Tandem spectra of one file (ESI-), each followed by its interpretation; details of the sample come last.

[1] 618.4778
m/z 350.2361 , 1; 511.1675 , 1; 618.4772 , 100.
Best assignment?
Ion formula C34H68NO6S-; adduct and structure open. A better scan would help confirm this. It comes off at 7.3 min. Collision energy 30.

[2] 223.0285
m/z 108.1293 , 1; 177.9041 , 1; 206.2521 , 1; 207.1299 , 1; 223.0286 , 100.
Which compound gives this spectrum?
Ion formula probably C7H11O6S-. A better scan would help confirm this. It comes off at 7.3 min. Collision energy 30.

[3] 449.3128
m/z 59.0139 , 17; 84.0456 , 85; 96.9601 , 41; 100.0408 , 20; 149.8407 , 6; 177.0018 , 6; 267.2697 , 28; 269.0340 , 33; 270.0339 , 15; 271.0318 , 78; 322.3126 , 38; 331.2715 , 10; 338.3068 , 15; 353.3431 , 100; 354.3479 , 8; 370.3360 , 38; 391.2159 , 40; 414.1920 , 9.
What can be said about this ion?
No confident match or formula. It comes off at 7.3 min. Collision energy 30.

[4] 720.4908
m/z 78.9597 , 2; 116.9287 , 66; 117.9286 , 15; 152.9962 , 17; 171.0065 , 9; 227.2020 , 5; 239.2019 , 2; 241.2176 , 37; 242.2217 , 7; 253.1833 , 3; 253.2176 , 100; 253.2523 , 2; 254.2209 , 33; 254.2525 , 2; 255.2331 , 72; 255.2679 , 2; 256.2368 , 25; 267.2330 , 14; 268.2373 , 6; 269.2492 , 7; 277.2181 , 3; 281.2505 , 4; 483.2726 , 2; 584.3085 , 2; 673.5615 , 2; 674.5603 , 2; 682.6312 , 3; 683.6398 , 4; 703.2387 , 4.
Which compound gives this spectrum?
Ion formula C38H72O10P-; adduct and structure open. Class: Glycerophospholipids. What was isolated is the M+1 isotope of that ion. The spectrum may be mixed. It comes off at 7.3 min. Collision energy 30.

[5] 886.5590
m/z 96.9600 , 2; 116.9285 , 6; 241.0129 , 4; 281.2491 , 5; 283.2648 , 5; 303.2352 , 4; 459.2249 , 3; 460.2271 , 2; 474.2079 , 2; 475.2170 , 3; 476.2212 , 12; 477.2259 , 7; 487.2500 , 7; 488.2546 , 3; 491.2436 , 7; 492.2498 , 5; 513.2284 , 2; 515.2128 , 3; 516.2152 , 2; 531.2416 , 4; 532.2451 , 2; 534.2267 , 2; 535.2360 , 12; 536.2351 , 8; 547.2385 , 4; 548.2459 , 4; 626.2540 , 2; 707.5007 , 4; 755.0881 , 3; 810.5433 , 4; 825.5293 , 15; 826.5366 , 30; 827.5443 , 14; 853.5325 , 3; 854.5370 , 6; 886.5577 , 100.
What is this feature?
Ion formula probably C55H73N4O6-. Class: Tetrapyrroles and derivatives. What was isolated is the M+1 isotope of that ion. The spectrum may be mixed. It comes off at 7.3 min. Collision energy 30.

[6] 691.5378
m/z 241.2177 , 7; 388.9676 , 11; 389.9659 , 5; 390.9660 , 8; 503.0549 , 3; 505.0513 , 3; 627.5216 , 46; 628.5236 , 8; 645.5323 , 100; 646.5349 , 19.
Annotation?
Likely inorganic or metal-containing ion. It comes off at 7.3 min. Collision energy 30.

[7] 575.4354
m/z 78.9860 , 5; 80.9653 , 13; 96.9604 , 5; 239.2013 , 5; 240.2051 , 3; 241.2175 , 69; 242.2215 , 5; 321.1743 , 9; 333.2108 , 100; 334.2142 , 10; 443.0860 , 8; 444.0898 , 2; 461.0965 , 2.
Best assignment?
Ion formula probably C35H59O6-. This ion alone may not settle the call. It comes off at 7.3 min. Collision energy 30.

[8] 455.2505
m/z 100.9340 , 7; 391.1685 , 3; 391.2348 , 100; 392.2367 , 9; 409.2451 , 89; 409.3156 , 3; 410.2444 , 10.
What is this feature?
Losses from the precursor: CH2O2 to 409.2451, CH2O2 + H2O to 391.2348. Tentative formulas, best first: C20H39O11-, score 0.82. If C20H39O11-: fragment formulas: 409.2451 C19H37O9-, 391.2348 C19H35O8-. It comes off at 7.3 min. Collision energy 30.

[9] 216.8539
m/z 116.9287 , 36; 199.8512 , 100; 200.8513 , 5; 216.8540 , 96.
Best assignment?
Likely inorganic or metal-containing ion. It comes off at 7.3 min. Collision energy 30.

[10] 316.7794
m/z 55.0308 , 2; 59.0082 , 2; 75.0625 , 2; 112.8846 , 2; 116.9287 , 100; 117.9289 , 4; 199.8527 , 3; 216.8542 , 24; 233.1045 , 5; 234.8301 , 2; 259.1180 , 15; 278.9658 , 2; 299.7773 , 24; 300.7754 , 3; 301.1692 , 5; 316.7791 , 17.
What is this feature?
Likely inorganic or metal-containing ion. It comes off at 7.3 min. Collision energy 30.

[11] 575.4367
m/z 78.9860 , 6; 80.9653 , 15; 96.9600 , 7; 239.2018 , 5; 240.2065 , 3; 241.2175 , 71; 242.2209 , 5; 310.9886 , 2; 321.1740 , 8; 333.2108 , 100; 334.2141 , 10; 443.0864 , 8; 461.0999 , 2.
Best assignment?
Tentative formulas, best first: C32H63O6S-, score 0.29. It comes off at 7.3 min. Collision energy 30.

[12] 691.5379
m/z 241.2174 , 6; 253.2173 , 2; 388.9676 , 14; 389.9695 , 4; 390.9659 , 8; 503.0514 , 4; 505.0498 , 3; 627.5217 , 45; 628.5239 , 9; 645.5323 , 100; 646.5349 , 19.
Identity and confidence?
Likely inorganic or metal-containing ion. It comes off at 7.2 min. Collision energy 30.

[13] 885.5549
m/z 96.9603 , 1; 116.9288 , 3; 241.0119 , 2; 281.2500 , 2 [C18H33O2-]; 283.2646 , 3 [C18H35O2-]; 303.2337 , 3 [C20H31O2-]; 459.2267 , 2 [C23H31N4O6-]; 459.2525 , 2 [C25H35N2O6-]; 472.2275 , 1; 476.2218 , 11; 486.2428 , 1; 487.2510 , 6; 491.2464 , 7; 503.2467 , 2; 513.2289 , 2; 515.2100 , 3 [C32H27N4O3-]; 531.2412 , 3 [C33H31N4O3-]; 533.2206 , 1 [C32H29N4O4-]; 534.2280 , 2; 535.2357 , 10 [C32H31N4O4-]; 536.2375 , 2; 547.2379 , 3; 548.2433 , 2; 607.2576 , 1 [C35H35N4O6-]; 705.4980 , 1 [C42H65N4O5-]; 706.5007 , 4 [C51H64NO-]; 707.5031 , 3; 809.5389 , 3 [C53H69N4O3-]; 821.5920 , 1; 825.5328 , 18 [C53H69N4O4-]; 826.5384 , 13 [C53H70N4O4-•]; 827.5606 , 2 [C54H73N3O4-•]; 842.5375 , 2; 853.5256 , 6 [C54H69N4O5-]; 854.5345 , 1; 885.5543 , 100 [C55H73N4O6- precursor].
Identity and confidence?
Ion formula probably C55H73N4O6-. The spectrum may be mixed. It comes off at 7.3 min. Collision energy 30.

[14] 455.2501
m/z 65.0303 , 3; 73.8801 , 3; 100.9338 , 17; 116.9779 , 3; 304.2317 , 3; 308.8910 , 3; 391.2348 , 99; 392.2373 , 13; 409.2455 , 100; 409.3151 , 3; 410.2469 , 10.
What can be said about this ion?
Losses from the precursor: CH2O2 to 409.2455, CH2O2 + H2O to 391.2348. It comes off at 7.3 min. Collision energy 30.

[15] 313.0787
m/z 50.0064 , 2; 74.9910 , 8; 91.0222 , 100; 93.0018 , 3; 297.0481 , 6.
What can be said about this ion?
Tentative formulas, best first: C14H18ClN2O2S-, score 0.52; C11H21O6S2-, score 0.26. If right, neutral C14H19ClN2O2S, [M-H]-. If C14H18ClN2O2S-: fragments: 297.0481 C13H14ClN2O2S-, 91.0222 C3H7OS-, 74.9910 C2H3OS-. It comes off at 7.3 min. Collision energy 30.

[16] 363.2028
m/z 259.1201 , 7 [C12H19O6-]; 317.1500 , 2; 317.1980 , 100 [C16H29O6-]; 318.2003 , 10.
Identity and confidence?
Ion formula probably C17H31O8-. A better scan would help confirm this. It comes off at 7.3 min. Collision energy 30.

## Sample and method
Acquired on: Thermo Orbitrap Exploris 120
Study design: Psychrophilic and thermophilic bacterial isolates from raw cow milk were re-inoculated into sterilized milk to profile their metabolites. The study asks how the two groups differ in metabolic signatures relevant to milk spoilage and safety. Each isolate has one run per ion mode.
Group: thermophile
Strain: isolate ER1
Treatment: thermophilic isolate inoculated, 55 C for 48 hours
Material: sterilized milk culture
Method: negative ion mode
Project: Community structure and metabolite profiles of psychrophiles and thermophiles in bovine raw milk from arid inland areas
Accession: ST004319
